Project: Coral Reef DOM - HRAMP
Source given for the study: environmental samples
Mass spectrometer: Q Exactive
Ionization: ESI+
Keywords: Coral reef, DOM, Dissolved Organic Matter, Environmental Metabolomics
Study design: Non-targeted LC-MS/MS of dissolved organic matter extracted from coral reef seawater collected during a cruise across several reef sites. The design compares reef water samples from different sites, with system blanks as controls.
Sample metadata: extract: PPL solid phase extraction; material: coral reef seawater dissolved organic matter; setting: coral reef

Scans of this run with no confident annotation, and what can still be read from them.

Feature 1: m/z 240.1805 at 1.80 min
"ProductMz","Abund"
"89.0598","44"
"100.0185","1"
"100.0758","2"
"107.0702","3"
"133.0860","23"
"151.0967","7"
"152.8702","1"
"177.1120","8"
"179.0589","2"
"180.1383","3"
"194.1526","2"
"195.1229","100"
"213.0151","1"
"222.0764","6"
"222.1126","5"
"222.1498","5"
By mass alone: 151.0967 C6H15O4+.

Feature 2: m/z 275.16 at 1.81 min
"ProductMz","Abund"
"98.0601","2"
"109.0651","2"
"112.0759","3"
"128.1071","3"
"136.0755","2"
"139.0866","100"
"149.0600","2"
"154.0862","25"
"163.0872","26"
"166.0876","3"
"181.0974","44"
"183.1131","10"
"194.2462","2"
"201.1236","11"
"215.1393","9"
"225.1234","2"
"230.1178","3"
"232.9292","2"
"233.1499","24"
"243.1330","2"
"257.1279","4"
By mass alone: 154.0862 C8H12NO2+, 139.0866 C7H11N2O+.

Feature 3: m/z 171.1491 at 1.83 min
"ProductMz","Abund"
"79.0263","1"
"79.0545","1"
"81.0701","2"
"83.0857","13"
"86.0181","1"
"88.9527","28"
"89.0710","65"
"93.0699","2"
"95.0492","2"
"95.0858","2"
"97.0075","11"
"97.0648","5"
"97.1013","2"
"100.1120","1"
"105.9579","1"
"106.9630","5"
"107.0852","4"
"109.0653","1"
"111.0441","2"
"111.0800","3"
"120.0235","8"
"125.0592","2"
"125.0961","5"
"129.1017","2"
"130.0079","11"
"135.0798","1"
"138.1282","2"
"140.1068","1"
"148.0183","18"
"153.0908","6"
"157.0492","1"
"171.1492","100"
By mass alone: 125.0961 C8H13O+, 97.0648 C6H9O+, 89.0710 C3H9N2O+, 83.0857 C6H11+.

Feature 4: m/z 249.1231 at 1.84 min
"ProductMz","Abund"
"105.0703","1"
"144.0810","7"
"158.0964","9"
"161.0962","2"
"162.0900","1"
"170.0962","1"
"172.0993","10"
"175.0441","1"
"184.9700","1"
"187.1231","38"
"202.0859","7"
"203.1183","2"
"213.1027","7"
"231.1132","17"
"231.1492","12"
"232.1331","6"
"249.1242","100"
By mass alone: 158.0964 C11H12N+, 144.0810 C10H10N+.

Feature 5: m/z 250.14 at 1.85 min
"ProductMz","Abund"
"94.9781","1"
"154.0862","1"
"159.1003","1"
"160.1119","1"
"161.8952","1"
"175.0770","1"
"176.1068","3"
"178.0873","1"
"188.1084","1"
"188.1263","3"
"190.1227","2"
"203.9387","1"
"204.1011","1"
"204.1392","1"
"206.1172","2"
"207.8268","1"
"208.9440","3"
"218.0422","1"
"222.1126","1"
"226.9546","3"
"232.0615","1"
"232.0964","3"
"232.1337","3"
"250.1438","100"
By mass alone: 154.0862 C8H12NO2+.

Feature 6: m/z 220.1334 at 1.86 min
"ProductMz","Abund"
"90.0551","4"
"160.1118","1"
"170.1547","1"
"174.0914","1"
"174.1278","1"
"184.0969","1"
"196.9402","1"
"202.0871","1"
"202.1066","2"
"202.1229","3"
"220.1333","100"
By mass alone: 174.1278 C12H16N+, 170.1547 C10H20NO+, 160.1118 C11H14N+, 90.0551 C3H8NO2+.

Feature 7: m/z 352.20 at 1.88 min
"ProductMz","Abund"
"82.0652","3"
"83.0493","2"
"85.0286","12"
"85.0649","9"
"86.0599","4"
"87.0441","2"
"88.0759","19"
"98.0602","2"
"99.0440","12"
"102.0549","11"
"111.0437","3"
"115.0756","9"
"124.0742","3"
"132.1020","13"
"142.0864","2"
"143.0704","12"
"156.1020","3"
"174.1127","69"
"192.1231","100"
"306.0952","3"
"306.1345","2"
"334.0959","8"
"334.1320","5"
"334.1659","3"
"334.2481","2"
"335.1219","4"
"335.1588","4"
By mass alone: 174.1127 C8H16NO3+, 143.0704 C7H11O3+, 132.1020 C6H14NO2+, 115.0756 C6H11O2+, 102.0549 C4H8NO2+, 99.0440 C5H7O2+, 88.0759 C4H10NO+, 85.0649 C5H9O+, 85.0286 C4H5O2+.

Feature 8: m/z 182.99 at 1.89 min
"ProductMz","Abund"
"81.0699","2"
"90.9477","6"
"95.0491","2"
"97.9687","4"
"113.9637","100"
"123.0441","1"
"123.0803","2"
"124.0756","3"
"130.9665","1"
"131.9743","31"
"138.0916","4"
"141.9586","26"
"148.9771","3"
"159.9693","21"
Likely inorganic or metal-containing ion. (p = 0.80)

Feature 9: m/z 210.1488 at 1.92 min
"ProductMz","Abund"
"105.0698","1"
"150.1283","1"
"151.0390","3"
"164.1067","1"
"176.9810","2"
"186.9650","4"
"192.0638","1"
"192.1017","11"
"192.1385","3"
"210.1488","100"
By mass alone: 150.1283 C10H16N+, 105.0698 C8H9+.

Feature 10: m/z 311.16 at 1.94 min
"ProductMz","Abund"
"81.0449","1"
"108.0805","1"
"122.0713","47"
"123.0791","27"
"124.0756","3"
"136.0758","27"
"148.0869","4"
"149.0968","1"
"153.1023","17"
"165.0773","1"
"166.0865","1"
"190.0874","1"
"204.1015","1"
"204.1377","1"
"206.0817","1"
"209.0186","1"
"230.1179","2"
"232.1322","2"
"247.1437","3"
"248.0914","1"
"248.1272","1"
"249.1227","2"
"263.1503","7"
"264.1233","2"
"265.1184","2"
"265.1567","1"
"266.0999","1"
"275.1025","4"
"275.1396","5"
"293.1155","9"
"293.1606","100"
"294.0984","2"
Likely metal adduct ion. (p = 0.55)

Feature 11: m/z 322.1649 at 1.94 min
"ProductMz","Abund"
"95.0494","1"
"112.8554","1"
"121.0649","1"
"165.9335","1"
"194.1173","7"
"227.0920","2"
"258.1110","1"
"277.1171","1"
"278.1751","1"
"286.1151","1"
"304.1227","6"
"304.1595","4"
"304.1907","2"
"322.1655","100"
By mass alone: 121.0649 C8H9O+, 95.0494 C6H7O+.

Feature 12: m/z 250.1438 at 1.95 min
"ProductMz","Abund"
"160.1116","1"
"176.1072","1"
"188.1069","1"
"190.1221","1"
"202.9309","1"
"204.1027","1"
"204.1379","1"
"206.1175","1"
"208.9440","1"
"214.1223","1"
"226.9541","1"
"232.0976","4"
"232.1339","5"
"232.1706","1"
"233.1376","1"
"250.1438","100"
By mass alone: 160.1116 C11H14N+.

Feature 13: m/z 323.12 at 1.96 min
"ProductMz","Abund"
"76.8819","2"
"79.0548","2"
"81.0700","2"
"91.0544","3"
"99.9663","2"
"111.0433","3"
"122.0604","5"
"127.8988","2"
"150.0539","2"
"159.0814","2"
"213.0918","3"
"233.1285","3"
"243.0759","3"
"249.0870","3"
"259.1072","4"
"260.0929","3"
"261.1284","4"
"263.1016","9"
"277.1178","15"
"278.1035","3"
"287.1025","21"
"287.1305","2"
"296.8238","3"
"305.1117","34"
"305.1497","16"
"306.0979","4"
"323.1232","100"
By mass alone: 122.0604 C7H8NO+, 91.0544 C7H7+, 81.0700 C6H9+, 79.0548 C6H7+.

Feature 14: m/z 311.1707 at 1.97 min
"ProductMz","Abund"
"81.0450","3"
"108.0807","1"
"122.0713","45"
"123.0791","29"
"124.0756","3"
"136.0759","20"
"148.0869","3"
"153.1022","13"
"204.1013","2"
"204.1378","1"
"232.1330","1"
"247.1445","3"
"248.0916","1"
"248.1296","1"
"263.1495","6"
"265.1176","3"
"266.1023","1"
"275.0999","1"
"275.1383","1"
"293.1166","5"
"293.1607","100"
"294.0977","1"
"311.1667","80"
By mass alone: 153.1022 C8H13N2O+, 136.0759 C8H10NO+, 122.0713 C6H8N3+. Possible markers: 136.0759 (tyrosine immonium).

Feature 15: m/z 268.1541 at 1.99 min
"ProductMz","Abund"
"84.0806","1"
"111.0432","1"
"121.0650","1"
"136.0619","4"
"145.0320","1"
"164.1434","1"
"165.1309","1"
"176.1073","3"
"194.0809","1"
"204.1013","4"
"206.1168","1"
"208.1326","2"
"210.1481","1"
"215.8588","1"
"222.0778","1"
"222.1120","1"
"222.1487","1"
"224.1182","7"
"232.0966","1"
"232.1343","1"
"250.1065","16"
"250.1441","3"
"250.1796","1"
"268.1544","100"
By mass alone: 136.0619 C5H6N5+. Possible markers: 136.0619 (protonated adenine).

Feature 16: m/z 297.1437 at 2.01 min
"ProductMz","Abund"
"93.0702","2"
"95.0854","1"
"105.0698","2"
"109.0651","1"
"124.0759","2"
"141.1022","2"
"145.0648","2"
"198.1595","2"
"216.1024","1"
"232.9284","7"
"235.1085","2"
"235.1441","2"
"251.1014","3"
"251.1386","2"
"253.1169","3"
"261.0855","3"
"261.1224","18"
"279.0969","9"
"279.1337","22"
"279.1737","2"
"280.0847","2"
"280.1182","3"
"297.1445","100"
By mass alone: 141.1022 C7H13N2O+, 124.0759 C7H10NO+, 109.0651 C7H9O+, 105.0698 C8H9+, 95.0854 C7H11+, 93.0702 C7H9+.
